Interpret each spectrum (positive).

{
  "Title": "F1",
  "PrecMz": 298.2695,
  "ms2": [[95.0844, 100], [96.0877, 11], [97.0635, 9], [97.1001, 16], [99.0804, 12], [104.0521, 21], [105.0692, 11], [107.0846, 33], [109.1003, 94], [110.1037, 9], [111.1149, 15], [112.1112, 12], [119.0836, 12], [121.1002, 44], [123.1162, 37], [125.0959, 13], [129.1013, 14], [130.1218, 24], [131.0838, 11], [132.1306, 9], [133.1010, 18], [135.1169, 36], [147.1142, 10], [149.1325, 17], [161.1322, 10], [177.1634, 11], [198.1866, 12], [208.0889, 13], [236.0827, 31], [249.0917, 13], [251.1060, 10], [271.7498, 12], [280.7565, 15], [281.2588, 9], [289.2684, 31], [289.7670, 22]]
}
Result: Best ion formula, uncertain: C18H36NO2+. A better scan would help confirm this. Estimated probability 0.83. tR 8.0 min.
Peak assignments: m/z 161.1322 C12H17+ | m/z 149.1325 C11H17+ | m/z 147.1142 C11H15+ | m/z 135.1169 C10H15+ | m/z 133.1010 C10H13+ | m/z 131.0838 C10H11+ | m/z 130.1218 C7H16NO+ | m/z 125.0959 C8H13O+ | m/z 123.1162 C9H15+ | m/z 121.1002 C9H13+ | m/z 119.0836 C9H11+ | m/z 112.1112 C7H14N+ | m/z 111.1149 C8H15+ | m/z 109.1003 C8H13+ | m/z 107.0846 C8H11+ | m/z 105.0692 C8H9+ | m/z 99.0804 C6H11O+ | m/z 97.1001 C7H13+ | m/z 97.0635 C6H9O+ | m/z 95.0844 C7H11+

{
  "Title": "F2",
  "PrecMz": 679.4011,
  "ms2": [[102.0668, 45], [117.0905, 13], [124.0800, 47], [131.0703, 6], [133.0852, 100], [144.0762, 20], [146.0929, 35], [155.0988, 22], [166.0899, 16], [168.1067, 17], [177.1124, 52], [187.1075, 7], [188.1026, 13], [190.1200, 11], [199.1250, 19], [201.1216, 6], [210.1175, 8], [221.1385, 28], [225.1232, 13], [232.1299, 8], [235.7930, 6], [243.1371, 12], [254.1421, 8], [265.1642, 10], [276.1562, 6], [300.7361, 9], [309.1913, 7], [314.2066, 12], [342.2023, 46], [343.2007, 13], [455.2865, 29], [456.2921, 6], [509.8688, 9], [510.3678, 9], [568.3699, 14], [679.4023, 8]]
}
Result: Likely HO-PEG15-OH, OCCOCCOCCOCCOCCOCCOCCOCCOCCOCCOCCOCCOCCOCCOCCO or a close isomer (C30H62O16, [M+H]+). Likely class: Organooxygen compounds. Estimated probability 0.83. tR 7.7 min.
Ranked candidates for C30H62O16 [M+H]+: HO-PEG15-OH, OCCOCCOCCOCCOCCOCCOCCOCCOCCOCCOCCOCCOCCOCCOCCO, p=47% | other, p=53%
Peak assignments: m/z 679.4023 C30H63O16+ precursor | m/z 455.2865 C21H43O10+ | m/z 343.2007 C25H27O+ | m/z 309.1913 C14H29O7+ | m/z 265.1642 C12H25O6+ | m/z 243.1371 C16H19O2+ | m/z 221.1385 C10H21O5+ | m/z 177.1124 C8H17O4+ | m/z 133.0852 C6H13O3+ | m/z 131.0703 C6H11O3+ | m/z 117.0905 C6H13O2+

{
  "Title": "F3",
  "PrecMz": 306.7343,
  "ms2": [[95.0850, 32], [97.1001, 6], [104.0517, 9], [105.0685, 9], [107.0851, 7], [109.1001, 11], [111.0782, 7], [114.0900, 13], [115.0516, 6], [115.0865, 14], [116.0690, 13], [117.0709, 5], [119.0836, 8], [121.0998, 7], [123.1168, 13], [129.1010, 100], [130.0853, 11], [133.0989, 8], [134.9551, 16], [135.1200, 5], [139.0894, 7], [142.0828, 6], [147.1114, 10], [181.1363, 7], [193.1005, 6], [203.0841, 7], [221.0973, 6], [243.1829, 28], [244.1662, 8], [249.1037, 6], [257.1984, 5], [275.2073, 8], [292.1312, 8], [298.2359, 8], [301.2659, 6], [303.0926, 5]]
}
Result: Small ions: 97.1001 C7H13+. tR 7.8 min.

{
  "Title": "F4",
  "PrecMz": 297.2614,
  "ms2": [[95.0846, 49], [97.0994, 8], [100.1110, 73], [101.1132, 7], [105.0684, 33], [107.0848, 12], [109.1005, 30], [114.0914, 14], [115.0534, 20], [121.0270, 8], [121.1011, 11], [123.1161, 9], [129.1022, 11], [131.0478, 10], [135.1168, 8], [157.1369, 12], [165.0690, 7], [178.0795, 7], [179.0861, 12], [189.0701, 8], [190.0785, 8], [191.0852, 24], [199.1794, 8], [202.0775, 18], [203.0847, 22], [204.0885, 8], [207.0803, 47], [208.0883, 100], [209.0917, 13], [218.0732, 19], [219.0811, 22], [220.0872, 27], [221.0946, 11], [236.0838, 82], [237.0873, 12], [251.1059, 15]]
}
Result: Small ions: 100.1110 C6H14N+, 97.0994 C7H13+. tR 7.9 min.

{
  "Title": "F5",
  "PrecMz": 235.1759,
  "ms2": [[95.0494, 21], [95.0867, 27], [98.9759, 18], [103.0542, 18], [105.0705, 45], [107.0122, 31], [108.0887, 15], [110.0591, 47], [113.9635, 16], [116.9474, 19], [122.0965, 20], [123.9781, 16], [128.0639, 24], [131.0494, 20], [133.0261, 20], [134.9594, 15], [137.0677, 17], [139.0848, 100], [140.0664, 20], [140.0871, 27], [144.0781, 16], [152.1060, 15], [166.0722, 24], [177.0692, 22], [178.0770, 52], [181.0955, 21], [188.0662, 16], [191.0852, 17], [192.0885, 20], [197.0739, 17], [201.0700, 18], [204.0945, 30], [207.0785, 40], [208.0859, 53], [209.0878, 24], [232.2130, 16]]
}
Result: No annotation. tR 7.9 min.

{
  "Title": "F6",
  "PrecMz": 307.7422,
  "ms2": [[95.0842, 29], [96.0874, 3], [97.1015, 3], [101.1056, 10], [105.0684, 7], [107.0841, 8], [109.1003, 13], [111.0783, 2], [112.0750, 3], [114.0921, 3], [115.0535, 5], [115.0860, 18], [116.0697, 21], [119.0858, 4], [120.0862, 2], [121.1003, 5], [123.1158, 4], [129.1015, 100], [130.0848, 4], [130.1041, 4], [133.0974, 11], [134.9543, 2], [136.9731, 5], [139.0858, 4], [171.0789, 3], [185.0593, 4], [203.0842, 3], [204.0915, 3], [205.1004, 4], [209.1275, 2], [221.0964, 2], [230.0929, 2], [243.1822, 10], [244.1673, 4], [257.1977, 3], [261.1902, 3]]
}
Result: Small ions: 101.1056 C5H13N2+. tR 7.8 min.

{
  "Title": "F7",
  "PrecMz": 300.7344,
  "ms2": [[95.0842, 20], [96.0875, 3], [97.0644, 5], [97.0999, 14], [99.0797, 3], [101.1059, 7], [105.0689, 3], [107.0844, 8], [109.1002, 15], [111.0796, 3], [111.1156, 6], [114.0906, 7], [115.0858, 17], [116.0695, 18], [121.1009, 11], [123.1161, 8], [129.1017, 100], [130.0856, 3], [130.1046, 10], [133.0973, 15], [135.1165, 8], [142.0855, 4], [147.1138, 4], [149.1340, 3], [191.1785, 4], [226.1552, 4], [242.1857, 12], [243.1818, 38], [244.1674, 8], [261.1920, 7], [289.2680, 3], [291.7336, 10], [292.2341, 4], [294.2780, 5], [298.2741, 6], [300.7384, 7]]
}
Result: Small ions: 97.0999 C7H13+. tR 7.7 min.

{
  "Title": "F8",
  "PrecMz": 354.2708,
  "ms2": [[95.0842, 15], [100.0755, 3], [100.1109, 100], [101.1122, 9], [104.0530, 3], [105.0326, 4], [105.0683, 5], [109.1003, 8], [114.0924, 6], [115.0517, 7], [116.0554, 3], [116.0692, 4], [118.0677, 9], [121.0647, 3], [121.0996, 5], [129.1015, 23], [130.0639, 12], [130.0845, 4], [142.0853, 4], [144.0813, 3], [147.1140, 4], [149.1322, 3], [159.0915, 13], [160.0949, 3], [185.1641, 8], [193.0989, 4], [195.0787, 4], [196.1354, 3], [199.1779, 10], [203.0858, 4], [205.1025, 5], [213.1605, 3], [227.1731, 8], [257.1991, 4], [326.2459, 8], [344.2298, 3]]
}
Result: Best ion formula, uncertain: C19H36N3O3+. Possibly formed in the source. Estimated probability 0.74. tR 7.8 min.
Peak assignments: m/z 257.1991 C17H25N2+ loss of C2H11NO3 | m/z 227.1731 C12H23N2O2+ | m/z 199.1779 C11H23N2O+ | m/z 185.1641 C10H21N2O+ | m/z 159.0915 C10H11N2+ | m/z 142.0853 C7H12NO2+ | m/z 130.0845 C6H12NO2+ | m/z 130.0639 C9H8N+ | m/z 121.0996 C9H13+ | m/z 115.0517 C9H7+ | m/z 114.0924 C6H12NO+ | m/z 109.1003 C8H13+ | m/z 105.0683 C8H9+ | m/z 105.0326 C7H5O+ | m/z 100.1109 C6H14N+ | m/z 95.0842 C7H11+

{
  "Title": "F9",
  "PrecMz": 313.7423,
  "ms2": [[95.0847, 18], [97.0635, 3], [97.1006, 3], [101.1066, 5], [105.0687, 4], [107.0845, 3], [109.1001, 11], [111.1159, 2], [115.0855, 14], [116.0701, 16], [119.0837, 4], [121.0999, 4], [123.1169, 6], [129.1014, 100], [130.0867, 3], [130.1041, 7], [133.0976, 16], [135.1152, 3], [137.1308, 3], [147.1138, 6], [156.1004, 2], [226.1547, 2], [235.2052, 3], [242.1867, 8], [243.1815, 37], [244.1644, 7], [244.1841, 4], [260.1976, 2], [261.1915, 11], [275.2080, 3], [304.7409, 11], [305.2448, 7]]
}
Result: Small ions: 101.1066 C5H13N2+. tR 8.0 min.

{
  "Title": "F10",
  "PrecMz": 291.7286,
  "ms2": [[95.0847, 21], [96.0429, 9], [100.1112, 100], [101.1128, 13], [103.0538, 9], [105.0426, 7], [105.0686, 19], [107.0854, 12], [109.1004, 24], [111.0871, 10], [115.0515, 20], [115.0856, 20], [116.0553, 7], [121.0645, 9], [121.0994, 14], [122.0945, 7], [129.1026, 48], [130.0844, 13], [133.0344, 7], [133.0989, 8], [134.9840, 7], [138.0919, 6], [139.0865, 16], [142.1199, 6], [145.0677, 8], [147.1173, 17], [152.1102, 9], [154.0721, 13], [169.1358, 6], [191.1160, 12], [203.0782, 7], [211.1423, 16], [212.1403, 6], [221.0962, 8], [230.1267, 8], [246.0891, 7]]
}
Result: Not annotated. tR 7.8 min.

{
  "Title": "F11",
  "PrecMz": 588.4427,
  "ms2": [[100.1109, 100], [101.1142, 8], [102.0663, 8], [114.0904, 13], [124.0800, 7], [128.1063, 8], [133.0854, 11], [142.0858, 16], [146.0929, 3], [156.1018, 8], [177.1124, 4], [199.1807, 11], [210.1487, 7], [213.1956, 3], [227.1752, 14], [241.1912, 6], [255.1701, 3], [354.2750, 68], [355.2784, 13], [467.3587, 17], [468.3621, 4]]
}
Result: [M+H]+ of C33H57N5O4; a weak lead is CNC(C(=O)N(C)C(CC(C)C)C(=O)N(C)C(C(=O)N(C)C(C(=O)NCCc1ccccc1)C(C)C)C(C)C)C(C)C or something close to it. Estimated probability 0.51. tR 7.8 min.
Peak assignments: m/z 227.1752 C12H23N2O2+ | m/z 210.1487 C12H20NO2+ | m/z 199.1807 C11H23N2O+ | m/z 156.1018 C8H14NO2+ | m/z 142.0858 C7H12NO2+ | m/z 128.1063 C7H14NO+ | m/z 114.0904 C6H12NO+ | m/z 102.0663 C3H8N3O+ | m/z 100.1109 C6H14N+

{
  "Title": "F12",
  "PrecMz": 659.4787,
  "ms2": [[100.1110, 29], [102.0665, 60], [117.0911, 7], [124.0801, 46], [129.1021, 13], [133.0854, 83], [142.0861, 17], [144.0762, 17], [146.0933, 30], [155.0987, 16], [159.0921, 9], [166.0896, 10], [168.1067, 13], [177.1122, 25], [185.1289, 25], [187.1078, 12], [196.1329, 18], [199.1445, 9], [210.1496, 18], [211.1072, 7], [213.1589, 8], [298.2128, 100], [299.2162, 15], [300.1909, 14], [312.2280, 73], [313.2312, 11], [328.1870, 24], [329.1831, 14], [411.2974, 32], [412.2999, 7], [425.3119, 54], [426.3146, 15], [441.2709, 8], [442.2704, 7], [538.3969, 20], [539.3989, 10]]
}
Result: Likely formula C36H62N6O5 ([M+H]+, ion C36H63N6O5+). Estimated probability 0.77. tR 7.9 min.
Peak assignments: m/z 442.2704 C25H36N3O4+ | m/z 441.2709 C26H37N2O4+ | m/z 213.1589 C11H21N2O2+ | m/z 211.1072 C10H15N2O3+ | m/z 210.1496 C12H20NO2+ | m/z 199.1445 C10H19N2O2+ | m/z 196.1329 C11H18NO2+ | m/z 187.1078 C8H15N2O3+ | m/z 185.1289 C9H17N2O2+ | m/z 159.0921 C10H11N2+ | m/z 144.0762 C5H10N3O2+ | m/z 142.0861 C7H12NO2+ | m/z 117.0911 C6H13O2+ | m/z 102.0665 C3H8N3O+ | m/z 100.1110 C6H14N+

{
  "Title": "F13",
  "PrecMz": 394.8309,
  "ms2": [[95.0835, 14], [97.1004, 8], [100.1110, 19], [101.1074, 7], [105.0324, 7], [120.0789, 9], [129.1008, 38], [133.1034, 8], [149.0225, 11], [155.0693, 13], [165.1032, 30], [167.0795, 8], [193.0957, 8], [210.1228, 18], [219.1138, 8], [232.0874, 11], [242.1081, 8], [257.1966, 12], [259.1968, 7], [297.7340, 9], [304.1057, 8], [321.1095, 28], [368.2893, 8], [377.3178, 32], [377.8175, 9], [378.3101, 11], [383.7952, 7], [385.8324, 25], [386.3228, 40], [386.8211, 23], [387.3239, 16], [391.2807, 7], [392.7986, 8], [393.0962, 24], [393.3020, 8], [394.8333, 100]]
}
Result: Small ions: 101.1074 C5H13N2+, 100.1110 C6H14N+, 97.1004 C7H13+. tR 7.6 min.

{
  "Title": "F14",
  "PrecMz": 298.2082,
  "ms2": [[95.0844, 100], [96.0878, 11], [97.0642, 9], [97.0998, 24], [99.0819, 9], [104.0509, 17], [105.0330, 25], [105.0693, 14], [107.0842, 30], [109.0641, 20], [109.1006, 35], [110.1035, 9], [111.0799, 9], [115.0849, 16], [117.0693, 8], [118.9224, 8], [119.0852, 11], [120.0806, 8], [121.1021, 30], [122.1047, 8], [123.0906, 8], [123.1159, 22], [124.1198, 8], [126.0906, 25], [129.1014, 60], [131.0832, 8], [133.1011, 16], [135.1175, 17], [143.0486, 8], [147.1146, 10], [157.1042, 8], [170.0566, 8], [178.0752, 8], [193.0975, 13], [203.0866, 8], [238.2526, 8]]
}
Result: Small ions: 135.1175 C10H15+, 121.1021 C9H13+, 115.0849 C5H11N2O+, 97.0998 C7H13+. tR 7.6 min.

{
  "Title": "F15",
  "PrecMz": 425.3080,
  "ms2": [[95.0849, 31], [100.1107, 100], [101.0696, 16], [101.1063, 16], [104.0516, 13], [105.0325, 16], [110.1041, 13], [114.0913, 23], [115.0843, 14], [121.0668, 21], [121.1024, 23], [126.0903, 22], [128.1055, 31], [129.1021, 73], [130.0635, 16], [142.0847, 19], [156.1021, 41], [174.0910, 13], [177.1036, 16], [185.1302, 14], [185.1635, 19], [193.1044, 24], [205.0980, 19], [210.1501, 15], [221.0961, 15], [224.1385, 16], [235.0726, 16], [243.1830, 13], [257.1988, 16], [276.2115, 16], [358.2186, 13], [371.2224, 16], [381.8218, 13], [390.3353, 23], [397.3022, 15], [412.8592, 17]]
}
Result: Small ions: 115.0843 C5H11N2O+, 101.1063 C5H13N2+, 101.0696 C4H9N2O+, 100.1107 C6H14N+. tR 7.9 min.

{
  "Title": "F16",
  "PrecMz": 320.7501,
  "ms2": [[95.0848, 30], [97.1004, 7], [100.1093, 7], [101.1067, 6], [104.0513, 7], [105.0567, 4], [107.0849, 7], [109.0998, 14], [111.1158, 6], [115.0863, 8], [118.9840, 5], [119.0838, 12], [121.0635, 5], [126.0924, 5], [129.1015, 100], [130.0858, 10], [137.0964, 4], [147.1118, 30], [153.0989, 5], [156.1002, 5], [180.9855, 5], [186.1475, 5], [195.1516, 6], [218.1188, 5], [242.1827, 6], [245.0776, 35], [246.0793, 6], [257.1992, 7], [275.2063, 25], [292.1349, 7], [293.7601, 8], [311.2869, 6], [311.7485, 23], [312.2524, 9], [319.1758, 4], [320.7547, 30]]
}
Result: Small ions: 115.0863 C5H11N2O+, 111.1158 C8H15+, 101.1067 C5H13N2+, 97.1004 C7H13+. tR 8.0 min.

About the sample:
Organism or sample type: Photorhabdus or Xenorhabdus
MS platform: impact
Preparation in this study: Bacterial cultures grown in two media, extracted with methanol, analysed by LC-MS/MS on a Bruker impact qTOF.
Extract: methanol
Method: Bruker impact qTOF LC-MS/MS
Material: bacterial culture extract
Dataset: PhotoXeno Thai screen
